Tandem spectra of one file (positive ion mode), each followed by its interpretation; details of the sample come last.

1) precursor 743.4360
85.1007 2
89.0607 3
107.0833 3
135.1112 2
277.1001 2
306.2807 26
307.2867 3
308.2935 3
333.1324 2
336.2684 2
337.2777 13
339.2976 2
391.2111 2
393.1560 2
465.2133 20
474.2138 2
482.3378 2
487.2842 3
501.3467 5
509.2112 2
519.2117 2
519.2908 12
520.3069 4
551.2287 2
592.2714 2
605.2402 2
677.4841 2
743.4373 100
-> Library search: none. Formula: undetermined. Small ions: 89.0607 C4H9O2+, 85.1007 C6H13+. Elutes at 557 s.

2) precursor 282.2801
81.0694 3 C6H9+
83.0866 4
85.1002 4
86.0586 2
95.0837 3
97.0649 4 C6H9O+
97.1012 10 C7H13+
100.0750 4 C5H10NO+
109.1024 3
111.0830 5
111.1173 2 C8H15+
114.0917 3 C6H12NO+
121.1020 5 C9H13+
125.1337 4
135.1160 11 C10H15+
142.1235 5 C8H16NO+
149.1322 5 C11H17+
153.1274 3 C10H17O+
156.1386 3 C9H18NO+
163.1499 4
177.1650 4
212.2049 4
226.2146 3
247.2432 15 C18H31+ loss of H2O + NH3
248.2496 5
265.2547 23
266.2579 4
282.2805 100 C18H36NO+ (precursor)
-> Composition C18H36NO+; not identified further. Confidence 1.00. Elutes at 558 s.

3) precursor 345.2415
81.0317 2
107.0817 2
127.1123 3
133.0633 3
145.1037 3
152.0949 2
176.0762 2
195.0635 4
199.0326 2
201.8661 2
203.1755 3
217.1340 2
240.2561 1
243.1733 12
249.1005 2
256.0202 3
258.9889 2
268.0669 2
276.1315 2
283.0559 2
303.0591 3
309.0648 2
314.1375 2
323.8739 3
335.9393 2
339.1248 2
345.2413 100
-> Best ion formula, uncertain: C20H34NaO3+. This scan alone may not settle the call. Elutes at 558 s.

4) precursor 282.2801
81.0701 3 C6H9+
83.0850 9 C6H11+
85.1020 3 C6H13+
93.0687 2
95.0859 5 C7H11+
97.0658 3 C6H9O+
97.1006 6 C7H13+
100.0752 2 C5H10NO+
109.1000 4
111.0816 4
111.1172 7 C8H15+
114.0926 5
121.1015 3 C9H13+
123.1178 3 C9H15+
125.0963 5 C8H13O+
128.1065 5 C7H14NO+
135.1144 5
136.1226 2
137.1315 2
142.1232 3 C8H16NO+
149.1344 5
156.1367 2
163.1513 4
191.1806 2
247.2443 14
265.2542 19 C18H33O+ loss of NH3
266.2537 4
282.2803 100 C18H36NO+ (precursor)
-> Likely formula C18H35NO ([M+H]+, ion C18H36NO+). Confidence 0.79. Elutes at 559 s.

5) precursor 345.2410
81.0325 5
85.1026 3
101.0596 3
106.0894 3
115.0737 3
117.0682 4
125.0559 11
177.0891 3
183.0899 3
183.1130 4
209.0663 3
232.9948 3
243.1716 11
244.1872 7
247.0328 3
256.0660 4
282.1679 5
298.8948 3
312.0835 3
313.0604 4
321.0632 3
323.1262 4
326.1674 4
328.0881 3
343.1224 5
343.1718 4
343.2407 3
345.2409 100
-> Best ion formula, uncertain: C20H34NaO3+. This scan alone may not settle the call. Elutes at 559 s.

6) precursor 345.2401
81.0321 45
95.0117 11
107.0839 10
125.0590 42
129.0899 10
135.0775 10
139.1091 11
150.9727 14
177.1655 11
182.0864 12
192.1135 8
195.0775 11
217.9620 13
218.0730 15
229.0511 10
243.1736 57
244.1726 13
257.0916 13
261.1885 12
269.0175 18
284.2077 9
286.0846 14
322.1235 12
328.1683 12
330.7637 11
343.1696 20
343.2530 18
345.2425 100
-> Best ion formula, uncertain: C20H34NaO3+. Elutes at 560 s.

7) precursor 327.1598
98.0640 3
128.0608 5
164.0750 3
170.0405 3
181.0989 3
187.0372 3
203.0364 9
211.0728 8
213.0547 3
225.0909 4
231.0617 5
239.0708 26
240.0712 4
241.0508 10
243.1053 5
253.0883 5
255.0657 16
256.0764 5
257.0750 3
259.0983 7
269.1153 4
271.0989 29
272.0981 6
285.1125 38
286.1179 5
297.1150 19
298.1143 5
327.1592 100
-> Composition C20H23O4+; not identified further. This scan alone may not settle the call. Elutes at 561 s.

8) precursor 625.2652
401.1263 8
420.2312 4 C30H30NO+
421.2349 4
451.2132 10
452.2159 6 C25H30N3O5+
464.2235 3 C31H30NO3+
465.2281 8
466.2355 5
467.2341 4 C30H31N2O3+
483.2400 4
487.2765 3 C34H35N2O+
493.2569 7
503.2476 4
521.2523 5
523.2394 5
538.2572 13
539.2593 6
565.2444 11 C33H33N4O5+ loss of C2H4O2
566.2542 5
581.2762 4 C34H37N4O5+ loss of CO2
584.2679 4
585.2750 19
586.2760 7
605.3230 3
608.2615 8 C35H36N4O6+•
609.2712 4
622.2715 5
625.2648 100
-> Best ion formula, uncertain: C35H37N4O7+. This scan alone may not settle the call. Confidence 0.78. Elutes at 563 s.

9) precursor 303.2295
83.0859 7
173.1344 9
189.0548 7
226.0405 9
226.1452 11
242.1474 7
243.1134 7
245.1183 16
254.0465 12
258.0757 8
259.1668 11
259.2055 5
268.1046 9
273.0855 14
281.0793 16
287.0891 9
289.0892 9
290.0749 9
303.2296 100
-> Composition C18H32NaO2+; not identified further. Another ion of the same compound would help confirm this. Elutes at 566 s.

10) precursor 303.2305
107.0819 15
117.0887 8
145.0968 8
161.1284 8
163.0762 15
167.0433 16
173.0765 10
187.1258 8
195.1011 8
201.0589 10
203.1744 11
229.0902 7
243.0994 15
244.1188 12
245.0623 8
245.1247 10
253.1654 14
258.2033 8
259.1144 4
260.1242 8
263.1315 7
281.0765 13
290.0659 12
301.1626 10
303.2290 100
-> Composition C18H32NaO2+; not identified further. Another ion of the same compound would help confirm this. Elutes at 568 s.

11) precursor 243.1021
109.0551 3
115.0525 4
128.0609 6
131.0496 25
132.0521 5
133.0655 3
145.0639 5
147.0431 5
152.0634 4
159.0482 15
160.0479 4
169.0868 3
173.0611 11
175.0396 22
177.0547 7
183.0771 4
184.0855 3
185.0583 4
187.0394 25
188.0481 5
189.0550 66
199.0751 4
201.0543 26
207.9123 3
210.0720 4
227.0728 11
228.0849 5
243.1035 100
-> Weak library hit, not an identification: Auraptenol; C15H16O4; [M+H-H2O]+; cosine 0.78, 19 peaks. Tentative formulas, best first: C15H15O3+ 0.83. Assuming C15H15O3+: peaks explained: 201.0543 C12H9O3+, 199.0751 C13H11O2+, 189.0550 C11H9O3+, 187.0394 C11H7O3+, 177.0547 C10H9O3+, 175.0396 C10H7O3+, 147.0431 C9H7O2+, 145.0639 C10H9O+, 133.0655 C9H9O+, 131.0496 C9H7O+. Precursor loses C3H6 to 201.0543, C4H8 to 187.0394, C5H8 to 175.0396. Elutes at 568 s.

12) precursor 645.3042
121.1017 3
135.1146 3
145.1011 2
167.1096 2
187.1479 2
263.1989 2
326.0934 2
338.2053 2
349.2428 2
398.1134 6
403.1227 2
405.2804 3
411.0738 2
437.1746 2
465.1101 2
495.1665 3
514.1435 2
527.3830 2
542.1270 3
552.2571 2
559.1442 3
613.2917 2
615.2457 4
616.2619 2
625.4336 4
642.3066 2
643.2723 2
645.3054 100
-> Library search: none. Formula: undetermined. Small ions: 145.1011 C11H13+, 121.1017 C9H13+. Elutes at 569 s.

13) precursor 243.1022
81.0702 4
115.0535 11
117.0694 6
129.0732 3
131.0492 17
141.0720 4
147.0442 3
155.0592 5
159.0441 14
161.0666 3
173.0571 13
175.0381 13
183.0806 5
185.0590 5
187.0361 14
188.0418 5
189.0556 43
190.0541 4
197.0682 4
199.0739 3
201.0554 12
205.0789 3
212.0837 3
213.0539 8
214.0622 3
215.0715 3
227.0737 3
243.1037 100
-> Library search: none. Formula: undetermined. Precursor loses C3H6 to 201.0554, C2H4O2 to 183.0806. Small ions: 117.0694 C9H9+, 115.0535 C9H7+, 81.0702 C6H9+. Elutes at 569 s.

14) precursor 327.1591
165.0681 5
183.0813 7 C13H11O+
185.0601 3 C12H9O2+
213.0571 4
227.0645 5
231.0664 4 C13H11O4+ loss of C7H12
237.0841 3
239.0715 24 C15H11O3+ loss of C5H12O
240.0773 4
241.0490 7 C14H9O4+ loss of C6H14
241.0805 2
248.9812 3
253.0885 3
255.0630 9
255.1036 7
257.0862 4
259.0963 5 C15H15O4+ loss of C5H8
265.0837 2
267.1228 3
271.0959 27 C16H15O4+ loss of C4H8
272.0983 4
281.1171 4 C18H17O3+ loss of C2H6O
285.1100 16
286.1124 5
297.1134 23 C18H17O4+ loss of C2H6
298.1117 5
325.2710 23
327.1586 100 C20H23O4+ (precursor)
-> Likely formula C20H22O4 ([M+H]+, ion C20H23O4+). This scan alone may not settle the call. Confidence 0.84. Elutes at 572 s.
Chance of each structure for C20H22O4 [M+H]+: 0.30 Dentatin, C=CC(C)(C)c1c2c(c(OC)c3ccc(=O)oc13)C=CC(C)(C)O2; 0.12 Dehydrodieugenol, C=CCc1cc(OC)c(O)c(-c2cc(CC=C)cc(OC)c2O)c1; 0.06 C=CCc1cc(O)c(-c2cc(OC)c(CC=C)cc2O)cc1OC; 0.04 C=CCc1cc(OC)c(O)c(-c2cc(CC=C)c(O)c(OC)c2)c1; 0.04 C=CCc1cc(O)c(O)c(-c2cc(CC=C)cc(OC)c2OC)c1; 0.44 other

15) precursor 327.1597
119.0842 3
155.0827 4
175.0406 4
183.0770 4
185.0605 3 C12H9O2+
198.0724 3
203.0322 3
207.0761 3
211.0754 3 C14H11O2+
213.0564 4
214.0674 3
225.0988 4
229.0463 4
239.0717 38 C15H11O3+ loss of C5H12O
240.0725 9
241.0494 6 C14H9O4+ loss of C6H14
243.1014 7 C15H15O3+ loss of C5H8O
253.0826 9
255.0655 7 C15H11O4+ loss of C5H12
259.0965 8 C15H15O4+ loss of C5H8
260.1055 4 C15H16O4+•
269.0782 4
271.1011 22
285.1132 18 C17H17O4+ loss of C3H6
297.1136 19 C18H17O4+ loss of C2H6
325.2363 5
325.2701 18
327.1613 100 C20H23O4+ (precursor)
-> Likely formula C20H22O4 ([M+H]+, ion C20H23O4+). This scan alone may not settle the call. Confidence 0.84. Elutes at 573 s.
Chance of each structure for C20H22O4 [M+H]+: 0.30 Dentatin, C=CC(C)(C)c1c2c(c(OC)c3ccc(=O)oc13)C=CC(C)(C)O2; 0.12 Dehydrodieugenol, C=CCc1cc(OC)c(O)c(-c2cc(CC=C)cc(OC)c2O)c1; 0.06 C=CCc1cc(O)c(-c2cc(OC)c(CC=C)cc2O)cc1OC; 0.04 C=CCc1cc(OC)c(O)c(-c2cc(CC=C)c(O)c(OC)c2)c1; 0.04 C=CCc1cc(O)c(O)c(-c2cc(CC=C)cc(OC)c2OC)c1; 0.44 other

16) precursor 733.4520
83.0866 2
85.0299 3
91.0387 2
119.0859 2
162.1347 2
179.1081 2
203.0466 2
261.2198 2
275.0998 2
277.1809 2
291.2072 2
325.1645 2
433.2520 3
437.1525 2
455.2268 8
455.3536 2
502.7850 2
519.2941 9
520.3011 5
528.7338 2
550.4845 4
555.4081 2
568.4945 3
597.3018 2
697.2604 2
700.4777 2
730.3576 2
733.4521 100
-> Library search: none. Formula: undetermined. Small ions: 119.0859 C9H11+, 91.0387 C3H7O3+. Elutes at 573 s.

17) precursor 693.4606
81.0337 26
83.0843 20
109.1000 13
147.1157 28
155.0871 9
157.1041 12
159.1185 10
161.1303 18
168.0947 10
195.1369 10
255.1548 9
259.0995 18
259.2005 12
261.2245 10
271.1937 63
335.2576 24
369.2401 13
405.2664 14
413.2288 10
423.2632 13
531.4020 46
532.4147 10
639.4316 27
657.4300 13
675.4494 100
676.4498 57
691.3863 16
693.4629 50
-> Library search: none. Formula: undetermined. Precursor loses H2O to 675.4494, 3 H2O to 639.4316. Small ions: 81.0337 C5H5O+. Elutes at 573 s.

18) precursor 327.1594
106.0874 2
155.0855 4 C12H11+
183.0764 4
196.0522 3
203.0343 10 C11H7O4+
211.0762 9 C14H11O2+
213.0558 3 C13H9O3+
216.1518 2
217.0457 2
239.0690 29 C15H11O3+ loss of C5H12O
241.0489 12 C14H9O4+ loss of C6H14
241.0806 3
242.0521 4
243.1081 5
245.0775 4
255.0671 13
259.0962 7 C15H15O4+ loss of C5H8
268.1472 2
269.1094 3
271.0964 29 C16H15O4+ loss of C4H8
272.1014 4
281.0838 3
285.1138 15 C17H17O4+ loss of C3H6
286.1213 4
297.1116 8 C18H17O4+ loss of C2H6
298.1119 6
325.2745 44
327.1586 100 C20H23O4+ (precursor)
-> Likely formula C20H22O4 ([M+H]+, ion C20H23O4+). Confidence 0.96. Elutes at 574 s.
Chance of each structure for C20H22O4 [M+H]+: 0.37 Dentatin, C=CC(C)(C)c1c2c(c(OC)c3ccc(=O)oc13)C=CC(C)(C)O2; 0.25 C=CC(C)(C)c1c(OC)c2c(c3ccc(=O)oc13)OC(C)(C)C=C2; 0.38 other

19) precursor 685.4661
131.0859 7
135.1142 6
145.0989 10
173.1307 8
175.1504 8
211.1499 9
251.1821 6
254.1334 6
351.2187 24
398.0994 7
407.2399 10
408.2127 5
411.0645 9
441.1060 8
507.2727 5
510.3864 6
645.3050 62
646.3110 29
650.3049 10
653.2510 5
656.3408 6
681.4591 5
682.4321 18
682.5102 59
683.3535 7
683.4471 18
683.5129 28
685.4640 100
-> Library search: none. Formula: undetermined. Small ions: 131.0859 C10H11+. Elutes at 577 s.

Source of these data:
Organism: Citrus sinensis
Instrument: maXis 4G
Preparation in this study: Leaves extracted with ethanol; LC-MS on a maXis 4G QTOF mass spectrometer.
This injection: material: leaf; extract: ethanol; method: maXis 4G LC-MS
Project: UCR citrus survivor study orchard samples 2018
